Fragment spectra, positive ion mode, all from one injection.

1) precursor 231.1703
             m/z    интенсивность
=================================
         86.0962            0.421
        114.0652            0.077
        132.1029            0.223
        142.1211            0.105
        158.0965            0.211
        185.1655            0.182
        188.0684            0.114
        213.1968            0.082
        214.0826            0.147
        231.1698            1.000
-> Likely formula C11H22N2O3 ([M+H]+, ion C11H23N2O3+). RT = 32 s

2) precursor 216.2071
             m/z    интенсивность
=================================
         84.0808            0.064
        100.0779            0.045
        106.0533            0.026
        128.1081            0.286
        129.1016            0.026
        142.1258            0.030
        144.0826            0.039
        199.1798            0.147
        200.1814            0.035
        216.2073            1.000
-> Likely formula C11H25N3O ([M+H]+, ion C11H26N3O+). RT = 33 s

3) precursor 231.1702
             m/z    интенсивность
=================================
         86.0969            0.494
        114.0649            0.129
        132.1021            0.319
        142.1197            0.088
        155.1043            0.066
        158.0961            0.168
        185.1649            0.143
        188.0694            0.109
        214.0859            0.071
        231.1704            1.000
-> Likely formula C11H22N2O3 ([M+H]+, ion C11H23N2O3+). RT = 33 s

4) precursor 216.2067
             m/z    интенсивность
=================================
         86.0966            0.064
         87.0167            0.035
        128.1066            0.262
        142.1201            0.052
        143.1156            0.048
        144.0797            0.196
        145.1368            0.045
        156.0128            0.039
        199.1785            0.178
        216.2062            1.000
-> Ion formula probably C11H26N3O+. RT = 35 s

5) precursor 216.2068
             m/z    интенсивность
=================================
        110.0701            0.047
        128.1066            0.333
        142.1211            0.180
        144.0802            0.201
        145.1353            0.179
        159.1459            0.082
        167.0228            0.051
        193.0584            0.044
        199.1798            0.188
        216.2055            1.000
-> Likely formula C11H25N3O ([M+H]+, ion C11H26N3O+). RT = 36 s

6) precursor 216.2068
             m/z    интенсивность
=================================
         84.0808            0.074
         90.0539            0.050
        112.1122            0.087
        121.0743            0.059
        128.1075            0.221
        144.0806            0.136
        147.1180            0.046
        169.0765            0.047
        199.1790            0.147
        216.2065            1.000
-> Likely formula C11H25N3O ([M+H]+, ion C11H26N3O+). RT = 37 s

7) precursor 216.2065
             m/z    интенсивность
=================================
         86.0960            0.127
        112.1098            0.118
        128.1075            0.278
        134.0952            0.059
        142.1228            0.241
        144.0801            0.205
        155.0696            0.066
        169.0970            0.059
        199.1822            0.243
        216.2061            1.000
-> Likely formula C11H25N3O ([M+H]+, ion C11H26N3O+). RT = 38 s

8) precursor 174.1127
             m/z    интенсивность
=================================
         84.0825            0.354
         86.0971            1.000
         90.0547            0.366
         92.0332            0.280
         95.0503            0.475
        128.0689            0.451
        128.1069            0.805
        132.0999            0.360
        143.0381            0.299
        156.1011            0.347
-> Likely formula C8H15NO3 ([M+H]+, ion C8H16NO3+). RT = 39 s

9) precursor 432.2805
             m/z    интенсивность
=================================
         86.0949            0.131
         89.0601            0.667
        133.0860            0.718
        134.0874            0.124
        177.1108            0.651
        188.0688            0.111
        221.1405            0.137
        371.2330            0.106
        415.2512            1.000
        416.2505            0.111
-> Ion formula probably C18H42NO10+. A better scan would help confirm this. RT = 40 s

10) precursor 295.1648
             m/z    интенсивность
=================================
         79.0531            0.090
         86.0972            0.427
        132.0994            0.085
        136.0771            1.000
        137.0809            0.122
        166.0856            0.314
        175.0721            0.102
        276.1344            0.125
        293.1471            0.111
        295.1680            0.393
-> Composition C15H23N2O4+; not identified further. RT = 40 s

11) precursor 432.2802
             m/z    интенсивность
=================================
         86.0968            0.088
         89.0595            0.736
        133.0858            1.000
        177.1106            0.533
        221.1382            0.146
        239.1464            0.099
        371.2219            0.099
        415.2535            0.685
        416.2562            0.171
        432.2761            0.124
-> [M+NH4]+ of C18H38O10, probably Nonaethylene glycol, OCCOCCOCCOCCOCCOCCOCCOCCOCCO. Class: Organooxygen compounds. RT = 40 s.
Structure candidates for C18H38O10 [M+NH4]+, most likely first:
  Nonaethylene glycol, OCCOCCOCCOCCOCCOCCOCCOCCOCCO, p=0.83
  not listed, p=0.17
Peaks:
  m/z 89.0595 C4H9O2+ from *CCOCCO
  m/z 133.0858 C6H13O3+ from *CCOCCOCCO
  m/z 221.1382 C10H21O5+ from *CCOCCOCCOCCOCCO
  m/z 415.2535 C18H39O10+ (loss of NH3)
  m/z 432.2761 C18H42NO10+ (precursor)

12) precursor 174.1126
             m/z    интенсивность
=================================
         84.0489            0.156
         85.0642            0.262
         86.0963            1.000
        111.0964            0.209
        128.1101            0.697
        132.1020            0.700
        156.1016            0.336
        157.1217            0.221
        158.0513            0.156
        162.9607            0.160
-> Likely formula C8H15NO3 ([M+H]+, ion C8H16NO3+). Class: Carboxylic acids and derivatives. RT = 41 s.
Structure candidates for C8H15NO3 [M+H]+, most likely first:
  N-Acetyl-allo-isoleucine, CCC(C)C(NC(C)=O)C(=O)O, p=0.11
  N-acetyl-l-leucine, CC(=O)NC(CC(C)C)C(=O)O, p=0.09
  N-acetyl-d-norleucine, CCCCC(NC(C)=O)C(=O)O, p=0.05
  not listed, p=0.75
Peaks:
  m/z 85.0642 C5H9O+ (loss of C3H7NO2)
  m/z 86.0963 C5H12N+ (loss of C3H4O3)
  m/z 132.1020 C6H14NO2+ (loss of C2H2O)
  m/z 156.1016 C8H14NO2+ (loss of H2O)

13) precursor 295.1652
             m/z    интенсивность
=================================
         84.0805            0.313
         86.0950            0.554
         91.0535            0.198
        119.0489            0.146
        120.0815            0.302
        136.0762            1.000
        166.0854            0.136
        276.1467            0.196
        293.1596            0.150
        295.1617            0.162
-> Tentatively H-Tyr-Leu-OH, CC(C)CC(NC(=O)C(N)Cc1ccc(O)cc1)C(=O)O or a related isomer (C15H22N2O4, [M+H]+). RT = 41 s.
Structure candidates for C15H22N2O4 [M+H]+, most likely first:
  H-Tyr-Leu-OH, CC(C)CC(NC(=O)C(N)Cc1ccc(O)cc1)C(=O)O, p=0.07
  H-Leu-Tyr-OH, CC(C)CC(N)C(=O)NC(Cc1ccc(O)cc1)C(=O)O, p=0.05
  not listed, p=0.88
Peaks:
  m/z 84.0805 C5H10N+
  m/z 91.0535 C7H7+
  m/z 119.0489 C8H7O+
  m/z 120.0815 C8H10N+
  m/z 136.0762 C8H10NO+
  m/z 166.0854 C9H12NO2+
  m/z 276.1467 C15H20N2O3+•
  m/z 295.1617 C15H23N2O4+ (precursor)

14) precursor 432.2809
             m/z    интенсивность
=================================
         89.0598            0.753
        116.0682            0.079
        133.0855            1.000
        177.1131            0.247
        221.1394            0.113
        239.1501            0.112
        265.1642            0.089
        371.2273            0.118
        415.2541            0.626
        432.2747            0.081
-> Ion formula probably C18H42NO10+. Another ion of the same compound would help confirm this. RT = 41 s.
Peaks:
  m/z 89.0598 C4H9O2+
  m/z 133.0855 C6H13O3+
  m/z 371.2273 C16H35O9+ (loss of C2H7NO)
  m/z 415.2541 C18H39O10+ (loss of NH3)

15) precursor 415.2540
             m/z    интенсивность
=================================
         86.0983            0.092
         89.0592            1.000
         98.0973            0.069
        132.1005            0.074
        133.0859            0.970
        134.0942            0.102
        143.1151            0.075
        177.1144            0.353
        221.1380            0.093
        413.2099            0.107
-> [M+H]+ of C18H38O10, probably Nonaethylene glycol, OCCOCCOCCOCCOCCOCCOCCOCCOCCO. A better scan would help confirm this. RT = 41 s.
Structure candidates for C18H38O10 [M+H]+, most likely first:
  Nonaethylene glycol, OCCOCCOCCOCCOCCOCCOCCOCCOCCO, p=0.76
  not listed, p=0.24
Peaks:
  m/z 89.0592 C4H9O2+ from *CCOCCO
  m/z 133.0859 C6H13O3+ from *CCOCCOCCO
  m/z 221.1380 C10H21O5+ from *CCOCCOCCOCCOCCO

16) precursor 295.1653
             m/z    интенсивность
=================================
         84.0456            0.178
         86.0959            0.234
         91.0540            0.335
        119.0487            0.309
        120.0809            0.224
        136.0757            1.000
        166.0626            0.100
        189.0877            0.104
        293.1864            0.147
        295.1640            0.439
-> Tentatively H-Tyr-Leu-OH, CC(C)CC(NC(=O)C(N)Cc1ccc(O)cc1)C(=O)O or a related isomer (C15H22N2O4, [M+H]+). RT = 42 s.
Structure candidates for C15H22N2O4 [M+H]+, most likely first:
  H-Tyr-Leu-OH, CC(C)CC(NC(=O)C(N)Cc1ccc(O)cc1)C(=O)O, p=0.09
  H-Leu-Tyr-OH, CC(C)CC(N)C(=O)NC(Cc1ccc(O)cc1)C(=O)O, p=0.07
  H-Tyr-Ile-OH, CCC(C)C(NC(=O)C(N)Cc1ccc(O)cc1)C(=O)O, p=0.03
  not listed, p=0.81
Peaks:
  m/z 86.0959 C5H12N+
  m/z 91.0540 C7H7+
  m/z 119.0487 C8H7O+
  m/z 120.0809 C8H10N+
  m/z 136.0757 C8H10NO+
  m/z 189.0877 C7H13N2O4+
  m/z 295.1640 C15H23N2O4+ (precursor)

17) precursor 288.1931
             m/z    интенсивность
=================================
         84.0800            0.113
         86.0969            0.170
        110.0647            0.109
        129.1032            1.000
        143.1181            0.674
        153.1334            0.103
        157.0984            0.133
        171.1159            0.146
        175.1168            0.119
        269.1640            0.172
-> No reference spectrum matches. No confident formula. Fragments with one fitting formula: 143.1181 C7H15N2O+, 86.0969 C5H12N+. RT = 42 s

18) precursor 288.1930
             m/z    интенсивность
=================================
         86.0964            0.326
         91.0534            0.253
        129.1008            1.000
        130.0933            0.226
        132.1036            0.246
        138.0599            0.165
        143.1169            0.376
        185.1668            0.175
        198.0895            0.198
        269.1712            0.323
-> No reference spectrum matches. No confident formula. Fragments with one fitting formula: 86.0964 C5H12N+. RT = 43 s

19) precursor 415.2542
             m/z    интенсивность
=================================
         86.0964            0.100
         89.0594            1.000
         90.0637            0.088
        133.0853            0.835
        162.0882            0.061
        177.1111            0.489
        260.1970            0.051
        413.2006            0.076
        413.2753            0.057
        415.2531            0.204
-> [M+H]+ of C18H38O10; best candidate, uncertain: Nonaethylene glycol, OCCOCCOCCOCCOCCOCCOCCOCCOCCO. RT = 43 s.
Structure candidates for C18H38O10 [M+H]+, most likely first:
  Nonaethylene glycol, OCCOCCOCCOCCOCCOCCOCCOCCOCCO, p=0.65
  not listed, p=0.35
Peaks:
  m/z 89.0594 C4H9O2+
  m/z 133.0853 C6H13O3+
  m/z 177.1111 C8H17O4+
  m/z 415.2531 C18H39O10+ (precursor)

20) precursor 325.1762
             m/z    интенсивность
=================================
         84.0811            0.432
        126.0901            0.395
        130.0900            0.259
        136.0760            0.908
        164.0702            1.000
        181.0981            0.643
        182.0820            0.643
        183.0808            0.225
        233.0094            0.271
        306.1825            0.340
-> Ion formula probably C16H25N2O5+. RT = 43 s

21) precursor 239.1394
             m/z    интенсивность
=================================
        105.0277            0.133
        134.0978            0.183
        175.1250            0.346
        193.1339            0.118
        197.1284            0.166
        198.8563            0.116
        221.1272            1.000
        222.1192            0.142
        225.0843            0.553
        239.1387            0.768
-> Ion formula probably C12H19N2O3+. A better scan would help confirm this. RT = 44 s

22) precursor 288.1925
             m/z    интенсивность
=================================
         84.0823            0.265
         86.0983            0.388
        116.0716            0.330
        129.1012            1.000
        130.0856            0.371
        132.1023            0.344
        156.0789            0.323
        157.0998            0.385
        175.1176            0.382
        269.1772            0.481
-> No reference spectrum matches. No confident formula. Fragments with one fitting formula: 132.1023 C6H14NO2+. RT = 44 s

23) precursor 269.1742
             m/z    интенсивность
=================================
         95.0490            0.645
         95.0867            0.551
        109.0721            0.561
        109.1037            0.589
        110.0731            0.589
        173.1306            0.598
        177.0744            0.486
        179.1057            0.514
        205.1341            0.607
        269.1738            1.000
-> Ion formula probably C15H25O4+. Much of the strong signal is not assigned to this ion. RT = 44 s

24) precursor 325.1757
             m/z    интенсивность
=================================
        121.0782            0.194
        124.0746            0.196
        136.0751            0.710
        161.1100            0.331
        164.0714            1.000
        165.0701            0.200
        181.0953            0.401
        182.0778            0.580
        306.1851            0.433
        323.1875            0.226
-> Likely formula C16H24N2O5 ([M+H]+, ion C16H25N2O5+). RT = 45 s

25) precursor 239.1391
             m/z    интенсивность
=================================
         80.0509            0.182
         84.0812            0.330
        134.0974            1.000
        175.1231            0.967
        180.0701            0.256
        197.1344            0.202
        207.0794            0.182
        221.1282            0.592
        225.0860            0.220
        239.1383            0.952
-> Ion formula probably C12H19N2O3+. RT = 46 s

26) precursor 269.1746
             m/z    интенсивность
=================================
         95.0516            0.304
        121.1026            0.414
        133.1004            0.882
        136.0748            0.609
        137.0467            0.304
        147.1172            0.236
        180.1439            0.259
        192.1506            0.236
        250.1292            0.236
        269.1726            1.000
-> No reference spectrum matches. No confident formula. Fragments with one fitting formula: 147.1172 C11H15+. RT = 46 s

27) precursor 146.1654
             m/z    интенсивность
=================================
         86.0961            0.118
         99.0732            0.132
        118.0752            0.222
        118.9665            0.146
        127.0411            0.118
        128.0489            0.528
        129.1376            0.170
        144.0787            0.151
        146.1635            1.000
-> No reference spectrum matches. No confident formula. Fragments with one fitting formula: 86.0961 C5H12N+. RT = 46 s

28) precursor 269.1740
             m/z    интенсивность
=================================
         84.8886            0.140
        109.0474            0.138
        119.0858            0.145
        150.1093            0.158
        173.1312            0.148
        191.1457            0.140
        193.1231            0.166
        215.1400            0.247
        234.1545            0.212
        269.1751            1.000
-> Ion formula probably C15H25O4+. A better scan would help confirm this. RT = 47 s

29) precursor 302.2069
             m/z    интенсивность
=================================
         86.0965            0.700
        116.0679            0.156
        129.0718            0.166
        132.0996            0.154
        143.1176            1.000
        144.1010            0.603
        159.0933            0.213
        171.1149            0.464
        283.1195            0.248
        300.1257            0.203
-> Ion formula probably C14H28N3O4+. This spectrum alone may not be enough to confirm it. RT = 47 s.
Peaks:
  m/z 86.0965 C5H12N+
  m/z 143.1176 C7H15N2O+
  m/z 144.1010 C7H14NO2+

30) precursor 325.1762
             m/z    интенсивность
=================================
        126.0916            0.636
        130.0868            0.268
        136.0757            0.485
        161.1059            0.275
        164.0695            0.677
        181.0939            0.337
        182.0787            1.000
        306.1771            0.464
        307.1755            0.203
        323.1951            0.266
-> Ion formula probably C16H25N2O5+. A better scan would help confirm this. RT = 47 s

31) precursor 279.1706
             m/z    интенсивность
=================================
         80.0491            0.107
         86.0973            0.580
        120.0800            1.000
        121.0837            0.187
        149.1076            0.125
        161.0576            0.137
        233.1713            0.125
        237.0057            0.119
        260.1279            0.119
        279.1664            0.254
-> Likely formula C15H22N2O3 ([M+H]+, ion C15H23N2O3+). Class: Carboxylic acids and derivatives. RT = 47 s.
Peaks:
  m/z 80.0491 C5H6N+
  m/z 86.0973 C5H12N+
  m/z 120.0800 C8H10N+
  m/z 149.1076 C9H13N2+

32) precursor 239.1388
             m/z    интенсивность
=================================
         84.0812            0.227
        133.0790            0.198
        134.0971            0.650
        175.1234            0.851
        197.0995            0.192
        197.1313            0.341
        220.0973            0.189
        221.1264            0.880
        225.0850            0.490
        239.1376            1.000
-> Ion formula probably C12H19N2O3+. RT = 47 s

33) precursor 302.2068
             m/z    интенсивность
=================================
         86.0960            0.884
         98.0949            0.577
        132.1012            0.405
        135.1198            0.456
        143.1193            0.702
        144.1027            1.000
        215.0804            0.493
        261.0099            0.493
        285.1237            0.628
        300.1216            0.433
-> Ion formula probably C14H28N3O4+. This spectrum alone may not be enough to confirm it. RT = 48 s

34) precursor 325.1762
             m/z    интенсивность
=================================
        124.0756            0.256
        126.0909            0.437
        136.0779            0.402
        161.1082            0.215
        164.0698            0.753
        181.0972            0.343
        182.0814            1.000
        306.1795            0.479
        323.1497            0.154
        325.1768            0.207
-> Ion formula probably C16H25N2O5+. A better scan would help confirm this. RT = 48 s.
Peaks:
  m/z 124.0756 C7H10NO+
  m/z 126.0909 C7H12NO+
  m/z 161.1082 C10H13N2+
  m/z 164.0698 C9H10NO2+
  m/z 181.0972 C9H13N2O2+
  m/z 182.0814 C9H12NO3+
  m/z 325.1768 C16H25N2O5+ (precursor)

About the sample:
Species: Homo sapiens
MS platform: maXis
Material: feces (swab extract)
Extract: 90% ethanol
Method: RP C18 LC-MS/MS positive, maXis qTOF
Data set: AMG 500 antibiotics 09222016
